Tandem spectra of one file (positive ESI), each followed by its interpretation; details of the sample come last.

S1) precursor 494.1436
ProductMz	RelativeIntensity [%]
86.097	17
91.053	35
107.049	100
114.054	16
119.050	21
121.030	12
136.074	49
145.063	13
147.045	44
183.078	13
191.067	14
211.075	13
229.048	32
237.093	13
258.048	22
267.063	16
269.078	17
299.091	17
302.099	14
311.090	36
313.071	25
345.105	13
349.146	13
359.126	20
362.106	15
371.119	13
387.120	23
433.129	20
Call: Ion formula probably C26H24NO9+. Confidence 0.59. It comes off at 3.7 min.
Annotated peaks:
- 433.129 = C25H21O7+ (loss of CH3NO2)
- 359.126 = C23H19O4+
- 313.071 = C17H13O6+
- 311.090 = C18H15O5+
- 299.091 = C17H15O5+
- 229.048 = C13H9O4+
- 211.075 = C14H11O2+
- 147.045 = C9H7O2+
- 119.050 = C8H7O+
- 114.054 = C5H8NO2+
- 107.049 = C7H7O+
- 91.053 = C7H7+
- 86.097 = C5H12N+

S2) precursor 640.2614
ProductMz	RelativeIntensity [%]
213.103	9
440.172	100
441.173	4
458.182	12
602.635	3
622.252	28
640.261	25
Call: Mass differences fit H2O to 622.252. It comes off at 3.7 min.

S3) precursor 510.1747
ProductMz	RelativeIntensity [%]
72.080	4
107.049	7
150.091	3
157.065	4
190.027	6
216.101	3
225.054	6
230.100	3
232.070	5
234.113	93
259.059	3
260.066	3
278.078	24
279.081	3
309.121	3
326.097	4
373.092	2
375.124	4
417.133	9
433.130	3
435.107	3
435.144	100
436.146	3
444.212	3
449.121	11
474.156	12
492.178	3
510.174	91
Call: Ion formula probably C27H28NO9+. Confidence 0.57. It comes off at 3.7 min.
Annotated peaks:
- 510.174 = C27H28NO9+ precursor
- 474.156 = C27H24NO7+ (loss of 2 H2O)
- 449.121 = C25H21O8+ (loss of C2H7NO)
- 435.144 = C25H23O7+ (loss of C2H5NO2)
- 417.133 = C25H21O6+ (loss of C2H7NO3)
- 278.078 = C14H14O6+•
- 234.113 = C13H16NO3+
- 225.054 = C14H9O3+
- 157.065 = C11H9O+
- 107.049 = C7H7O+
- 72.080 = C4H10N+

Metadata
Source: Penicillium atrosanguineum
Acquired on: 6545 Q-TOF LC/MS
Preparation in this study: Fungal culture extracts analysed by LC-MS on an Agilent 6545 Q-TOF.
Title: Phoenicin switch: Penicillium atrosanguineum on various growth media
